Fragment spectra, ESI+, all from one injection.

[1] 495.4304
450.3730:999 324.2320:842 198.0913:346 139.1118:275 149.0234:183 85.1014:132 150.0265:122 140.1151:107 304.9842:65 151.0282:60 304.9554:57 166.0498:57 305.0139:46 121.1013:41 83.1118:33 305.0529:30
Mass differences fit C2H7N to 450.3730. Candidate ion formulas, none certain: C33H55N2O+, score 0.54. If right, neutral C33H54N2O, [M+H]+. Assuming C33H55N2O+: fragment formulas: 450.3730 C31H48NO+, 324.2320 C22H30NO+, 198.0913 C13H12NO+, 139.1118 C9H15O+, 121.1013 C9H13+, 85.1014 C6H13+. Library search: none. Observed at 7.2 min.

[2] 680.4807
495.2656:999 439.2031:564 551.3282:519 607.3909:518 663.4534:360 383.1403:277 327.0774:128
[M+NH4]+ of C42H63O4P, probably Tris(2,4-di-tert-butylphenyl)phosphate, CC(C)(C)c1ccc(OP(=O)(Oc2ccc(C(C)(C)C)cc2C(C)(C)C)Oc2ccc(C(C)(C)C)cc2C(C)(C)C)c(C(C)(C)C)c1. Likely class: Organic phosphoric acids and derivatives. (p = 0.76). Observed at 7.2 min.
Ranked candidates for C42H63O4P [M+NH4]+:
  Tris(2,4-di-tert-butylphenyl)phosphate, CC(C)(C)c1ccc(OP(=O)(Oc2ccc(C(C)(C)C)cc2C(C)(C)C)Oc2ccc(C(C)(C)C)cc2C(C)(C)C)c(C(C)(C)C)c1 (0.76)
  none of these (0.24)
Assigned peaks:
  663.4534 C42H64O4P+ loss of NH3
  607.3909 C38H56O4P+ loss of C4H11N
  551.3282 C34H48O4P+
  495.2656 C30H40O4P+
  439.2031 C26H32O4P+
  383.1403 C22H24O4P+
  327.0774 C18H16O4P+

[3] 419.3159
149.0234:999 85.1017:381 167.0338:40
[M+H]+ of C26H42O4; probably Diisononyl phthalate, CC(C)CCCCCCOC(=O)c1ccccc1C(=O)OCCCCCCC(C)C or a near isomer. (p = 0.85). Observed at 7.3 min.
Ranked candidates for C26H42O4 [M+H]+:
  Diisononyl phthalate, CC(C)CCCCCCOC(=O)c1ccccc1C(=O)OCCCCCCC(C)C (0.31)
  Bis(3,5,5-trimethylhexyl) phthalate, CC(CCOC(=O)c1ccccc1C(=O)OCCC(C)CC(C)(C)C)CC(C)(C)C (0.04)
  none of these (0.65)
Assigned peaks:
  149.0234 C8H5O3+
  85.1017 C6H13+

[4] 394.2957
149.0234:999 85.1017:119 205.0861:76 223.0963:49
C23H40NO4+; most likely C23H36O4 as [M+NH4]+. No structure assigned. Likely class: Benzene and substituted derivatives. (p = 0.89). Observed at 7.3 min.
Assigned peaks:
  223.0963 C12H15O4+
  205.0861 C12H13O3+
  149.0234 C8H5O3+
  85.1017 C6H13+

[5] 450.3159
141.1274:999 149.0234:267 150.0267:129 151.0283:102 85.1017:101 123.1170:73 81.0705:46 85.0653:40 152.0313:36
Fragments with one fitting formula: 123.1170 C9H15+, 85.1017 C6H13+. No confident formula. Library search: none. Observed at 7.4 min.

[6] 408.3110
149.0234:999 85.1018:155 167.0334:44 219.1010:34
C24H42NO4+; most likely C24H38O4 as [M+NH4]+. No structure assigned. (p = 0.85). Observed at 7.4 min.
Assigned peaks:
  167.0334 C8H7O4+
  149.0234 C8H5O3+
  85.1018 C6H13+

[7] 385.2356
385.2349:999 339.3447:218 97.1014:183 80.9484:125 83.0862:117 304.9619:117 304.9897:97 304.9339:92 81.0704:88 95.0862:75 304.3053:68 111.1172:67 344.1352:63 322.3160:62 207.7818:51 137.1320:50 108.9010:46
Fragments with one fitting formula: 111.1172 C8H15+, 97.1014 C7H13+, 95.0862 C7H11+, 83.0862 C6H11+, 81.0704 C6H9+. No confident formula. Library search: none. Observed at 7.5 min.

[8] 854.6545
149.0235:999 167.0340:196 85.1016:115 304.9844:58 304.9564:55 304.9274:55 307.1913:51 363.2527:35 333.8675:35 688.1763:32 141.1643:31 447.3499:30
Ion formula probably C52H88NO8+. Another ion of the same compound would help confirm this. (p = 0.55). Observed at 7.5 min.
Assigned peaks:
  307.1913 C18H27O4+
  167.0340 C8H7O4+
  149.0235 C8H5O3+
  85.1016 C6H13+

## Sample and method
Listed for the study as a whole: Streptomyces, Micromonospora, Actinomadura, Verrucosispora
Instrument: Q Exactive
Run details: strain: PTE-032; method: Q Exactive, C18, positive mode; material: bacterial culture crude extract; time: 7 days; extract: ethyl acetate; medium: medium A1
Study: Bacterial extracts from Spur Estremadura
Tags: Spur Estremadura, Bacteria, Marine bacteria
